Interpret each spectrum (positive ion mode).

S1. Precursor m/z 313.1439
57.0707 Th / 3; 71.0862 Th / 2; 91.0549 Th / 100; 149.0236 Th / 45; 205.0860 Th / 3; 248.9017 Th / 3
Likely Benzyl butyl phthalate, CCCCOC(=O)c1ccccc1C(=O)OCc1ccccc1 or a close isomer (C19H20O4, [M+H]+). Likely class: Benzene and substituted derivatives. (p = 0.81). RT 36.9 min.
Structure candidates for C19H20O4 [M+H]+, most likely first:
  Benzyl butyl phthalate, CCCCOC(=O)c1ccccc1C(=O)OCc1ccccc1, p=81%
  something else, p=19%
Peaks:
  91.0549: C7H7+
  149.0236: C8H5O3+ loss of C11H16O

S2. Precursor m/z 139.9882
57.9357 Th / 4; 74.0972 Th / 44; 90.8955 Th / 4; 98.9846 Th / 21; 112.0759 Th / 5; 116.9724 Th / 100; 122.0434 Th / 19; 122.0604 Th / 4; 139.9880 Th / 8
Reads as inorganic or metal-containing ion. (p = 0.80). RT 37.9 min.

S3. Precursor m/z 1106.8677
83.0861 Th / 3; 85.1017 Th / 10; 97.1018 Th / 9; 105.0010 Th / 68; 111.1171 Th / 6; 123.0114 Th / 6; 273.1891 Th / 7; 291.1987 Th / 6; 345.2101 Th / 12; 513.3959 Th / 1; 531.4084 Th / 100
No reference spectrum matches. Formula: undetermined. Low-mass fragments fit 111.1171 C8H15+, 97.1018 C7H13+, 85.1017 C6H13+. RT 41.6 min.

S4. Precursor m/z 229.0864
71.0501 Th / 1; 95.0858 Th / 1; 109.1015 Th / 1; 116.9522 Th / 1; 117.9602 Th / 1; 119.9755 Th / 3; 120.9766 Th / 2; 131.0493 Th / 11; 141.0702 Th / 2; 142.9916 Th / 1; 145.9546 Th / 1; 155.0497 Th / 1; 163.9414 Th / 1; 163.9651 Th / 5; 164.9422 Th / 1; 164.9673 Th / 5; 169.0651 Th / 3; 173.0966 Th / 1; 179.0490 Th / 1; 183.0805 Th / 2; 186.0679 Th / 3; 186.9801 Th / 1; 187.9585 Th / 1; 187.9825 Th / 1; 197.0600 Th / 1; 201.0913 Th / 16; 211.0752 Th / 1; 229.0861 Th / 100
Tentatively Desmethoxyyangonin, COc1cc(C=Cc2ccccc2)oc(=O)c1 (C14H12O3, [M+H]+). Likely class: Kavalactones. (p = 0.55). RT 38.5 min.
Structure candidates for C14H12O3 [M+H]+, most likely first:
  Desmethoxyyangonin, COc1cc(C=Cc2ccccc2)oc(=O)c1, p=55%
  something else, p=45%
Peaks:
  131.0493: C9H7O+ loss of C5H6O2
  141.0702: C11H9+ loss of C3H4O3
  169.0651: C12H9O+ loss of C2H4O2
  173.0966: C12H13O+ loss of C2O2
  179.0490: C13H7O+ loss of CH6O2
  183.0805: C13H11O+ loss of CH2O2
  186.0679: C12H10O2+•
  197.0600: C13H9O2+ loss of CH4O
  201.0913: C13H13O2+ loss of CO
  211.0752: C14H11O2+ loss of H2O
  229.0861: C14H13O3+ precursor

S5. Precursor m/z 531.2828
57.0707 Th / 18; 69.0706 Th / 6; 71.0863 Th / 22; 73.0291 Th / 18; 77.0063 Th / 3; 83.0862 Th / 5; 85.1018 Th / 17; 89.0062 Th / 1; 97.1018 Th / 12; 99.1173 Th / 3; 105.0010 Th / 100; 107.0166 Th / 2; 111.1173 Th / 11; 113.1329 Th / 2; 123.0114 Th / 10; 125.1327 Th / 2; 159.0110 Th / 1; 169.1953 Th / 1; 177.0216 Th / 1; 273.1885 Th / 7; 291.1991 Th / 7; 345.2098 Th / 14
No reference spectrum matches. Formula: undetermined. Low-mass fragments fit 111.1173 C8H15+, 97.1018 C7H13+. RT 40.6 min.

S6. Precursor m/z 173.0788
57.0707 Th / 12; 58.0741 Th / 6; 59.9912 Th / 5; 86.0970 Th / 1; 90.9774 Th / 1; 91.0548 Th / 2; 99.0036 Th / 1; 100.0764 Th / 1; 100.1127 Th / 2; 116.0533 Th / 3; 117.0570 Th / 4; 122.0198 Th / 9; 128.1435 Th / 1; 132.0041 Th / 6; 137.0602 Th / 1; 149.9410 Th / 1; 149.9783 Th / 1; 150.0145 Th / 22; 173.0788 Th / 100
Ion formula C6H14NaO4+; adduct and structure open. Another ion of the same compound would help confirm this. RT 36.2 min.

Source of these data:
Organism or sample type: Piper methysticum
Acquired on: Q Exactive
Material: leaf
Strain: Honokane
Dataset: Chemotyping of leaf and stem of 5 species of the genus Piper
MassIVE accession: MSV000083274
